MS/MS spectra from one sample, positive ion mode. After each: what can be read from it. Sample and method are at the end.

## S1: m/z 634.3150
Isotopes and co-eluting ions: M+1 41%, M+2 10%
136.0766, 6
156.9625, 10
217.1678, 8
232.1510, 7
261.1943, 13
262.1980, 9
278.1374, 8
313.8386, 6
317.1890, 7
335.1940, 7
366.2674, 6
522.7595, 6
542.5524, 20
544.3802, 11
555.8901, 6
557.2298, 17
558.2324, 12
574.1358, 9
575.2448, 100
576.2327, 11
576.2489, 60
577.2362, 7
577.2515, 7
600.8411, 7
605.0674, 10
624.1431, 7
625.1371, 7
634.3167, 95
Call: Ranked ion formulas (unconfirmed): C33H49NO9P+ (score 0.19, explains 74%). Neutral losses: C3H9N to 575.2448. tR 14.0 min. Collision energy 15.

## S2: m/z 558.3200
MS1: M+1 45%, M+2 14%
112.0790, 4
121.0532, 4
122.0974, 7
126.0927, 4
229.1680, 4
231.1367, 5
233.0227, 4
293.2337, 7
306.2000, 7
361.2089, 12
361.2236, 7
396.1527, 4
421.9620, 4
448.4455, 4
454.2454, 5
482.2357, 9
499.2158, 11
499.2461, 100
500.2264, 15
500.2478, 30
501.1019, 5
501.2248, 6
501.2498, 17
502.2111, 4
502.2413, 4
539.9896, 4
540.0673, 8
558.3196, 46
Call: Ranked ion formulas (unconfirmed): C28H49NO8P+ (score 0.10, explains 71%). Neutral losses: C3H9N to 499.2461. Fragments with one fitting formula: 122.0974 C8H12N+. tR 14.0 min. Collision energy 15.

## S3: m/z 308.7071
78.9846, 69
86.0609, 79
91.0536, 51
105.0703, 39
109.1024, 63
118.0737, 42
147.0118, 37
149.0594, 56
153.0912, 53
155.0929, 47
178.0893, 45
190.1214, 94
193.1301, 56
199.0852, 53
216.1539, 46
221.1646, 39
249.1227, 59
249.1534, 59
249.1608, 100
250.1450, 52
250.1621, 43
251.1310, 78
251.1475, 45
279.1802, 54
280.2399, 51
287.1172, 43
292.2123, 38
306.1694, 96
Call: Fragments with one fitting formula: 86.0609 C4H8NO+. The spectrum may be mixed. tR 14.0 min. Collision energy 15.

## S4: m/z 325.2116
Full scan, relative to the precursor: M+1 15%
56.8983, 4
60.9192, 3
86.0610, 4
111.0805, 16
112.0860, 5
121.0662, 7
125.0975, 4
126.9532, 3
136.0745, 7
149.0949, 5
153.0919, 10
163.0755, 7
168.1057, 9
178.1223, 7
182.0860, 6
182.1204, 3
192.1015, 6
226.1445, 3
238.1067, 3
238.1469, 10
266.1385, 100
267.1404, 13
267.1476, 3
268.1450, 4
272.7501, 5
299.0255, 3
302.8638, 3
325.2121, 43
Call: Ranked ion formulas (unconfirmed): C17H29N2O4+ (score 0.48, explains 67%). Neutral losses: C3H9N to 266.1385. tR 14.0 min. Collision energy 15.

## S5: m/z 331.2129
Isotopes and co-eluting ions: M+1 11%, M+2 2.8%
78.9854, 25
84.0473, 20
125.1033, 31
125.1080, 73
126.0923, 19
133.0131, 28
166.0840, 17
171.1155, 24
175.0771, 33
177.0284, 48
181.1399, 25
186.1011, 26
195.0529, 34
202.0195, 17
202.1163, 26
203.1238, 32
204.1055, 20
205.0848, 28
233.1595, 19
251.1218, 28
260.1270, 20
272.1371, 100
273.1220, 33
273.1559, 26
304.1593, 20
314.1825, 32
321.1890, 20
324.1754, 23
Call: Neutral losses: C3H9N to 272.1371. Fragments with one fitting formula: 125.1080 C7H13N2+. tR 14.0 min. Collision energy 15.

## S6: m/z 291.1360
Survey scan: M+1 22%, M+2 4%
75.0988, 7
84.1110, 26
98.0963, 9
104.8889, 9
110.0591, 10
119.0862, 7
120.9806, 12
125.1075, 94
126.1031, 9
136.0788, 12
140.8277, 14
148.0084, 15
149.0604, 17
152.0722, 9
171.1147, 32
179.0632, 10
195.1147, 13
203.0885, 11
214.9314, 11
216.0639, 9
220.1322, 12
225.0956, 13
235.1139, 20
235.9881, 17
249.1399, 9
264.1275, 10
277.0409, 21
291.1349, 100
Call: Fragments with one fitting formula: 125.1075 C7H13N2+, 98.0963 C6H12N+. tR 14.0 min. Collision energy 15.

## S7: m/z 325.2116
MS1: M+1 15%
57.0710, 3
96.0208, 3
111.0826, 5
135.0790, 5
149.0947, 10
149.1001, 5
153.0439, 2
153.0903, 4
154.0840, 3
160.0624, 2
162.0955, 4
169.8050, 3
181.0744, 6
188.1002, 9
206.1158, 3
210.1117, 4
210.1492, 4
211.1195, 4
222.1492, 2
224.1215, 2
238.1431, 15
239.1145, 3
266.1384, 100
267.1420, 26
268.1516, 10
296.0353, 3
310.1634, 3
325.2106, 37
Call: Ranked ion formulas (unconfirmed): C17H29N2O4+ (score 0.28, explains 71%). Neutral losses: C3H9N to 266.1384. tR 14.0 min. Collision energy 15.

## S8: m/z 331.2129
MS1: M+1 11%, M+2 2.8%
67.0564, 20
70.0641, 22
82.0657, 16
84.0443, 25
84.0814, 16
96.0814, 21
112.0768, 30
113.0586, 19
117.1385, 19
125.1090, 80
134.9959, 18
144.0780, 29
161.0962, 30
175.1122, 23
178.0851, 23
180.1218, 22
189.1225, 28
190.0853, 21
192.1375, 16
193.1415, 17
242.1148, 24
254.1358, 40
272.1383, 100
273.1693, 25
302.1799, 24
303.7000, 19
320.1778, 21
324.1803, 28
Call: Neutral losses: C3H9N to 272.1383. Fragments with one fitting formula: 117.1385 C6H17N2+, 96.0814 C6H10N+, 84.0814 C5H10N+, 82.0657 C5H8N+, 70.0641 C4H8N+. tR 14.0 min. Collision energy 15.

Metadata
MS platform: Waters SYNAPT G2-S
